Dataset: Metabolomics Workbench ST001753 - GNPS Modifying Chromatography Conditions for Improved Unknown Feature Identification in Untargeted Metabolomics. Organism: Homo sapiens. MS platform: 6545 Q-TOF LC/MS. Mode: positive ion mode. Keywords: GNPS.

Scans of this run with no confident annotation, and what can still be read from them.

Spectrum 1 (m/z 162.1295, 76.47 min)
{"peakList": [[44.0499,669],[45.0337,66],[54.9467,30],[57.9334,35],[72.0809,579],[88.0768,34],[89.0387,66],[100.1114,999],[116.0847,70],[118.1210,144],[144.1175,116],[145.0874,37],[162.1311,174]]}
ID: Small ions: 100.1114 C6H14N+, 89.0387 C7H5+, 72.0809 C4H10N+, 44.0499 C2H6N+.

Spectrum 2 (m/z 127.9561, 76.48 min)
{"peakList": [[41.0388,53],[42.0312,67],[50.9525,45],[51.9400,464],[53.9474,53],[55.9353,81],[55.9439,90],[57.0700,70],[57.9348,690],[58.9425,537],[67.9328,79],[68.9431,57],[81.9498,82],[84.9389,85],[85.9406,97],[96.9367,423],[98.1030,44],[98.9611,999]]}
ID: Likely inorganic or metal-containing ion.

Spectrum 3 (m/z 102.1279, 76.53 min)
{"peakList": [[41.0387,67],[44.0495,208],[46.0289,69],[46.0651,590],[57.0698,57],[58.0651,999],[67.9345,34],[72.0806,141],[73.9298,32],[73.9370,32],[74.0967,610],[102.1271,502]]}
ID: Tentatively Triethylamine, CCN(CC)CC or a related isomer (C6H15N, [M+H]+). Class: Organonitrogen compounds.
Peaks:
102.1271 C6H16N+ precursor
74.0967 C4H12N+ loss of C2H4
72.0806 C4H10N+ loss of C2H6
58.0651 C3H8N+ loss of C3H8
57.0698 C4H9+ loss of C2H7N
46.0651 C2H8N+ loss of C4H8
44.0495 C2H6N+ loss of C4H10
41.0387 C3H5+ loss of C3H11N
Candidates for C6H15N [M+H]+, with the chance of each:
Triethylamine, CCN(CC)CC, p=0.48
none of these, p=0.52

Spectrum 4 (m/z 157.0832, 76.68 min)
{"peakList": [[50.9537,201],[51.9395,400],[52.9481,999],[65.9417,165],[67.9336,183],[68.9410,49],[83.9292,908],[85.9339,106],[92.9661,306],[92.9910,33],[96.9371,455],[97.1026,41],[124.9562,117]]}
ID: Likely inorganic or metal-containing ion.

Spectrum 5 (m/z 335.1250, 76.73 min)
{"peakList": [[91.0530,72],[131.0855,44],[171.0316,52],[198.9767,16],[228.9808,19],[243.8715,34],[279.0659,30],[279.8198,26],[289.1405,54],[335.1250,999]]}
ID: Tentative composition C19H20NaO4+.

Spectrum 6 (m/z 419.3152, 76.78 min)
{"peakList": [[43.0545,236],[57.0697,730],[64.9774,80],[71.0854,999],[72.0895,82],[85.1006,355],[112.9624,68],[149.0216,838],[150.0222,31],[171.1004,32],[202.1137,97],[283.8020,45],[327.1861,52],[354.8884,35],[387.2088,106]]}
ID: Tentatively Diisononyl phthalate, CC(C)CCCCCCOC(=O)c1ccccc1C(=O)OCCCCCCC(C)C or a related isomer (C26H42O4, [M+H]+). This scan alone may not settle the call.
Peaks:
85.1006 C6H13+
71.0854 C5H11+
57.0697 C4H9+
43.0545 C3H7+
Candidates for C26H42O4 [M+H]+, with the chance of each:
Diisononyl phthalate, CC(C)CCCCCCOC(=O)c1ccccc1C(=O)OCCCCCCC(C)C, p=0.66
Bis(3,5,5-trimethylhexyl) phthalate, CC(CCOC(=O)c1ccccc1C(=O)OCCC(C)CC(C)(C)C)CC(C)(C)C, p=0.07
none of these, p=0.27

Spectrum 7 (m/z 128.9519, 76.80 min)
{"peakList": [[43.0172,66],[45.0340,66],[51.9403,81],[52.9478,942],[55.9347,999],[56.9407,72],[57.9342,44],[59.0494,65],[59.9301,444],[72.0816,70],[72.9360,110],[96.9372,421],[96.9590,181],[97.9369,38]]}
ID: Likely inorganic or metal-containing ion.

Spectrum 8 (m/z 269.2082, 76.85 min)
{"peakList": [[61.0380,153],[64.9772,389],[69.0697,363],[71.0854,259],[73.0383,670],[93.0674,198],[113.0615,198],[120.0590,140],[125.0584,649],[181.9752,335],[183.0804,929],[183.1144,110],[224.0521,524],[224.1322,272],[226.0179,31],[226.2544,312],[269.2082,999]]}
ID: Small ions: 71.0854 C5H11+, 69.0697 C5H9+.

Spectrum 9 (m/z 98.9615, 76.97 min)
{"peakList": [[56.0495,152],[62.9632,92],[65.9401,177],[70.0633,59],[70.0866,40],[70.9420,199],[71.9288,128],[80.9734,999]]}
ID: Likely inorganic or metal-containing ion.

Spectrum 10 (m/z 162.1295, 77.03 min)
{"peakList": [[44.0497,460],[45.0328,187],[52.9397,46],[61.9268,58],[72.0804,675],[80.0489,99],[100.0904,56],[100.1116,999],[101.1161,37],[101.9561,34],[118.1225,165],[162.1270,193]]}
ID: Small ions: 100.1116 C6H14N+, 72.0804 C4H10N+, 44.0497 C2H6N+.

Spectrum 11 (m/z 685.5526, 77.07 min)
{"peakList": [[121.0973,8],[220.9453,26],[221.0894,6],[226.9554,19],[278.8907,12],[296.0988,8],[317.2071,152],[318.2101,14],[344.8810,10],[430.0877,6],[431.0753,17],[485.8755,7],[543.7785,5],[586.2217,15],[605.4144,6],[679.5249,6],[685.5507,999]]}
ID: Likely the lipid CE 18:3;O (C45H74O3, [M+Na]+). This scan alone may not settle the call.
Peaks:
685.5507 C45H74NaO3+ precursor
317.2071 C18H30NaO3+

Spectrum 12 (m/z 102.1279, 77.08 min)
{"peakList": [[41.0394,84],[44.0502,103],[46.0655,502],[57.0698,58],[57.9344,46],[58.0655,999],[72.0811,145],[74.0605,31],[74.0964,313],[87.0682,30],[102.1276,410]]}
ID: Tentatively Triethylamine, CCN(CC)CC or a related isomer (C6H15N, [M+H]+).
Peaks:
102.1276 C6H16N+ precursor
74.0964 C4H12N+ loss of C2H4
72.0811 C4H10N+ loss of C2H6
58.0655 C3H8N+ loss of C3H8
57.0698 C4H9+ loss of C2H7N
46.0655 C2H8N+ loss of C4H8
44.0502 C2H6N+ loss of C4H10
41.0394 C3H5+ loss of C3H11N
Candidates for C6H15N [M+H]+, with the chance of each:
Triethylamine, CCN(CC)CC, p=0.48
none of these, p=0.52

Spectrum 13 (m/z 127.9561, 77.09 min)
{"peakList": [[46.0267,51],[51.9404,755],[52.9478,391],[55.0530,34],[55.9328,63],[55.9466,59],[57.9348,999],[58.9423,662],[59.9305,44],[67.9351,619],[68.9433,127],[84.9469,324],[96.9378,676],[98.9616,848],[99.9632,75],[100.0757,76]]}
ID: Likely inorganic or metal-containing ion.

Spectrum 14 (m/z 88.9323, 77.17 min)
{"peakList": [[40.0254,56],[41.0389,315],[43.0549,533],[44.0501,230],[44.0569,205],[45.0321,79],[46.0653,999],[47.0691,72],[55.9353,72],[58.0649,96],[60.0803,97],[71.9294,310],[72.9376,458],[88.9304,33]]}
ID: Likely iron adduct ion: FeHO2+.

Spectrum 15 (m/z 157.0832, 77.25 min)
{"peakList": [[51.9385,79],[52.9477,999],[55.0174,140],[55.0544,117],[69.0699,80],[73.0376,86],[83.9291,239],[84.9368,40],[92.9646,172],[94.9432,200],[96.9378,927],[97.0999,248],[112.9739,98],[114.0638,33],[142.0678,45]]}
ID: Likely inorganic or metal-containing ion.

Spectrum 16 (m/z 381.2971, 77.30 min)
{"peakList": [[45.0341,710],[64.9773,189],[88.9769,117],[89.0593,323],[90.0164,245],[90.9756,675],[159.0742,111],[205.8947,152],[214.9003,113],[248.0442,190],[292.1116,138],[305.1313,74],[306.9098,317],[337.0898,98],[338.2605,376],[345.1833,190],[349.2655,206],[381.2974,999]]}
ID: Small ions: 89.0593 C4H9O2+, 45.0341 C2H5O+.

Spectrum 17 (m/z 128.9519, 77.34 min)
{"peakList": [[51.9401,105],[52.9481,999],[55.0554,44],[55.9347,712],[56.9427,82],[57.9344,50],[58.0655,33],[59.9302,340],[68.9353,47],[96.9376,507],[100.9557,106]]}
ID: Likely inorganic or metal-containing ion.

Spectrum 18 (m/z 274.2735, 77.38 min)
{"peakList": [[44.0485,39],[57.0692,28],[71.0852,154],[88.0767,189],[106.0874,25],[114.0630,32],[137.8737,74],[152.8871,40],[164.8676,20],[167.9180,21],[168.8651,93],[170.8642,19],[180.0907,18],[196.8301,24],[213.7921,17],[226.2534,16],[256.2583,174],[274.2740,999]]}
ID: Composition C16H36NO2+; not identified further.

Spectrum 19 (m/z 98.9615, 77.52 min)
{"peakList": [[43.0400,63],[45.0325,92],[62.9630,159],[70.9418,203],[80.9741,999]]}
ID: Likely inorganic or metal-containing ion.

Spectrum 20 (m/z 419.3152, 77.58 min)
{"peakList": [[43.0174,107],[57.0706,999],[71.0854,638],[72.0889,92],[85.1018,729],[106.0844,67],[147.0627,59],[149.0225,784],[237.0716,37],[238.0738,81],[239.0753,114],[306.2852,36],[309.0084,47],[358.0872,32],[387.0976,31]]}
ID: Candidate ion formulas, none certain: C26H43O4+, score 0.84. The first would be C26H42O4 as [M+H]+. Under C26H43O4+: fragments: 149.0225 C8H5O3+, 85.1018 C6H13+, 71.0854 C5H11+, 57.0706 C4H9+, 43.0174 C2H3O+. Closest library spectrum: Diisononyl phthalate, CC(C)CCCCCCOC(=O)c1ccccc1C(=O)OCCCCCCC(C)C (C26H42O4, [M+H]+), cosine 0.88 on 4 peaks; too weak to name it.

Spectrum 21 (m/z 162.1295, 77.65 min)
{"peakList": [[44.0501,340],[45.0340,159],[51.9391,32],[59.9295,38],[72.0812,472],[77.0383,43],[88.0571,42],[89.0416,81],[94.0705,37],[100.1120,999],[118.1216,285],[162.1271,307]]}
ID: Small ions: 100.1120 C6H14N+, 44.0501 C2H6N+.

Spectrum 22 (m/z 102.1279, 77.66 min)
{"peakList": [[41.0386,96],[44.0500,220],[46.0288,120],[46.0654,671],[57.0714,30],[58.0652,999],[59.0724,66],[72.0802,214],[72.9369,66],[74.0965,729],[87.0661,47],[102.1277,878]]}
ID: Tentatively Triethylamine, CCN(CC)CC or a related isomer (C6H15N, [M+H]+). Class: Organonitrogen compounds.
Peaks:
102.1277 C6H16N+ precursor
74.0965 C4H12N+ loss of C2H4
72.0802 C4H10N+ loss of C2H6
58.0652 C3H8N+ loss of C3H8
46.0654 C2H8N+ loss of C4H8
44.0500 C2H6N+ loss of C4H10
41.0386 C3H5+ loss of C3H11N
Candidates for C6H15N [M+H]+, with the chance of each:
Triethylamine, CCN(CC)CC, p=0.47
none of these, p=0.53

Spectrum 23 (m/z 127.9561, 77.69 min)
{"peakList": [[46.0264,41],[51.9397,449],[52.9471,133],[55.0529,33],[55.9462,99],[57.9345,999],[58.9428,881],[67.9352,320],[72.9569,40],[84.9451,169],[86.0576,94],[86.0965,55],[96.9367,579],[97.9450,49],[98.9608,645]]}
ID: Likely inorganic or metal-containing ion.

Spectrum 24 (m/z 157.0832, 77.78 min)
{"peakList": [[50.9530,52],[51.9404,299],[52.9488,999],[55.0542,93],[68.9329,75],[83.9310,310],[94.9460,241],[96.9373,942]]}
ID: Likely inorganic or metal-containing ion.

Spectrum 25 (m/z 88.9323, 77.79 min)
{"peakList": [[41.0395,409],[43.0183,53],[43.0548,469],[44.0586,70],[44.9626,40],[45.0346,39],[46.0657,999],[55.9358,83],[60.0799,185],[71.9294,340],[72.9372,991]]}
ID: Likely iron adduct ion: FeHO2+.
